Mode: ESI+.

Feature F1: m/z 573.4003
121.066:75[C8H9O+] 133.085:60 147.080:68[C10H11O+] 215.122:73 247.203:100[C17H27O+] 283.264:53[C18H35O2+] 291.230:76[C19H31O2+] 455.331:66 571.419:54
Annotation?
[M+H]+ of C31H56O9; best candidate, uncertain: CCCCCCCCCc1ccc(OCCOCCOCCOCCOCCOCCOCCOCCO)cc1. Elutes at 522 s.
Chance of each structure for C31H56O9 [M+H]+: CCCCCCCCCc1ccc(OCCOCCOCCOCCOCCOCCOCCOCCO)cc1: 54%; other: 46%

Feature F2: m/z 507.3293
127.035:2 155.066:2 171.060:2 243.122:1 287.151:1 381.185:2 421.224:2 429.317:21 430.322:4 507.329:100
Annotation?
The ion is C29H47O7+. A better scan would help confirm this. Elutes at 521 s.

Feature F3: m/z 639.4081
171.062:1 199.096:1[C10H15O4+] 244.125:1 292.237:1 553.299:1[C29H45O10+ (C6H14 lost)] 639.408:100[C35H59O10+ precursor]
What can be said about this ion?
Best ion formula, uncertain: C35H59O10+. Elutes at 520 s.

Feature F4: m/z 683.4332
155.067:1[C6H12NaO3+] 597.330:1[C29H50NaO11+ (C6H14 lost)] 683.433:100[C35H64NaO11+ precursor]
Which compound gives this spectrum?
C35H64NaO11+; most likely C35H64O11 as [M+Na]+. No structure assigned. This ion alone may not settle the call. Elutes at 518 s.

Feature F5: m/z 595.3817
155.066:1 215.086:1[C17H11+] 243.118:1[C19H15+] 331.169:1 509.276:2[C27H41O9+ (C6H14 lost)] 595.382:100[C33H55O9+ precursor]
What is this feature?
Best ion formula, uncertain: C33H55O9+. Elutes at 520 s.
Chance of each structure for C33H54O9 [M+H]+: CC(C)CCC(O)C(C)C1C(OC2OC(CO)C(O)C(O)C2O)CC2C3CC=C4CC(O)CCC4(C)C3CC(=O)C21C: 20%; other: 80%

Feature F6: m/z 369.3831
95.084:1 103.123:1 109.102:2 123.116:1 324.326:100[C21H42NO+ (C2H7N lost)] 325.328:25 326.329:3 369.384:21[C23H49N2O+ precursor]
Best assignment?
[M+H]+ of C23H48N2O; probably Stearamidopropyl dimethylamine, CCCCCCCCCCCCCCCCCC(=O)NCCCN(C)C or a near isomer. Likely class: Fatty Acyls. Elutes at 509 s.
Chance of each structure for C23H48N2O [M+H]+: Stearamidopropyl dimethylamine, CCCCCCCCCCCCCCCCCC(=O)NCCCN(C)C: 80%; other: 20%

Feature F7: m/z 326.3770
186.219:36[C12H28N+ (C10H20 lost)] 187.221:5 326.376:100[C22H48N+ precursor]
Identity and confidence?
Didecyl-dimethylammonium, CCCCCCCCCC[N+](C)(C)CCCCCCCCCC or a close isomer (C22H48N, [M]+). Likely class: Organonitrogen compounds. Elutes at 521 s.
Chance of each structure for C22H48N [M]+: Didecyl-dimethylammonium, CCCCCCCCCC[N+](C)(C)CCCCCCCCCC: 96%; other: 4%

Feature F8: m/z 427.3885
311.294:100[C20H39O2+ (C5H12N2O lost)] 312.295:4 324.325:66[C21H42NO+ (C4H9NO2 lost)] 325.329:15 326.331:3
Which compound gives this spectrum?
Tentatively carboxymethyl-dimethyl-[3-(octadecanoylamino)propyl]azanium, CCCCCCCCCCCCCCCCCC(=O)NCCC[N+](C)(C)CC(=O)[O-] or a related isomer (C25H50N2O3, [M+H]+). Elutes at 525 s.
Chance of each structure for C25H50N2O3 [M+H]+: carboxymethyl-dimethyl-[3-(octadecanoylamino)propyl]azanium, CCCCCCCCCCCCCCCCCC(=O)NCCC[N+](C)(C)CC(=O)[O-]: 53%; other: 47%

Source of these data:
Organism listed for the study: Homo sapiens
Acquired on: maXis
Run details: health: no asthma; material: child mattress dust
Project: Mattress Dust
Keywords: asthma
